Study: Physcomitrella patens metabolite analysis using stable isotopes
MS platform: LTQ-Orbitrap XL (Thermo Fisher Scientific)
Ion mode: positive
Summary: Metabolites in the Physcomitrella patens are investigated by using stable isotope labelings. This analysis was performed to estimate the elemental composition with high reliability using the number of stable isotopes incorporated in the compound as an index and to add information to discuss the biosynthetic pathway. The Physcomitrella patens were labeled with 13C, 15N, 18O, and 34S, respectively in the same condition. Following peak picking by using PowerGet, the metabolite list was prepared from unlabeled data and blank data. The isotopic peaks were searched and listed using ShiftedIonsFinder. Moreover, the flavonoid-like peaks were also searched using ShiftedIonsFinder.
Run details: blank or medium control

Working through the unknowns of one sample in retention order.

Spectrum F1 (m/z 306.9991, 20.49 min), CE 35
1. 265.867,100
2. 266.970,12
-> Likely inorganic or metal-containing ion. (p = 0.65)

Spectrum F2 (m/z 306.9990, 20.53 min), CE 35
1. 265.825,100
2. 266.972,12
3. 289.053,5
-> Likely inorganic or metal-containing ion. (p = 0.65)

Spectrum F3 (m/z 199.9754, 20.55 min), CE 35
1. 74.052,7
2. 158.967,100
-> Likely inorganic or metal-containing ion. (p = 0.65) The spectrum may be mixed.

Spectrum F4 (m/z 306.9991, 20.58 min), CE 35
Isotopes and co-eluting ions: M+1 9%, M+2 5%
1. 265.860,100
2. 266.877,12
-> Likely inorganic or metal-containing ion. This scan alone may not settle the call. (p = 0.78)

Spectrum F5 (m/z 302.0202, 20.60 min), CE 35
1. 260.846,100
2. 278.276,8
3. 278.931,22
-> Likely inorganic or metal-containing ion. (p = 0.65)

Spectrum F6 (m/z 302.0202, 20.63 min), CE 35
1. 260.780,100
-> Likely inorganic or metal-containing ion. This scan alone may not settle the call. (p = 0.78)

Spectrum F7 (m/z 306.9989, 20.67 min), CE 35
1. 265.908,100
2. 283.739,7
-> Likely inorganic or metal-containing ion. This scan alone may not settle the call. (p = 0.78)

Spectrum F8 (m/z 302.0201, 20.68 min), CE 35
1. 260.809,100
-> Likely inorganic or metal-containing ion. This scan alone may not settle the call. (p = 0.78)

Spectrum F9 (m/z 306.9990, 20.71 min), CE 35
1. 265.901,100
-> Likely inorganic or metal-containing ion. This scan alone may not settle the call. (p = 0.78)

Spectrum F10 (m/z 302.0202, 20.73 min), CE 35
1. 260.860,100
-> Likely inorganic or metal-containing ion. (p = 0.65)

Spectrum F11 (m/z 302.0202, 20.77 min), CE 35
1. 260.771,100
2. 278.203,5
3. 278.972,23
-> Likely inorganic or metal-containing ion. This scan alone may not settle the call. (p = 0.78)

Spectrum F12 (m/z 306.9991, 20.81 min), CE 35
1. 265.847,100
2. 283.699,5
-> Likely inorganic or metal-containing ion. (p = 0.65)

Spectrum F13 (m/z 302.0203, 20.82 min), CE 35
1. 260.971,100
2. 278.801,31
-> Likely inorganic or metal-containing ion. This scan alone may not settle the call. (p = 0.78)

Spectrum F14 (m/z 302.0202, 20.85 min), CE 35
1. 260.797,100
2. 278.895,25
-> Likely inorganic or metal-containing ion. (p = 0.65)

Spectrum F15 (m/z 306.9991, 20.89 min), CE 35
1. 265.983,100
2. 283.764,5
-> Likely inorganic or metal-containing ion. (p = 0.65)
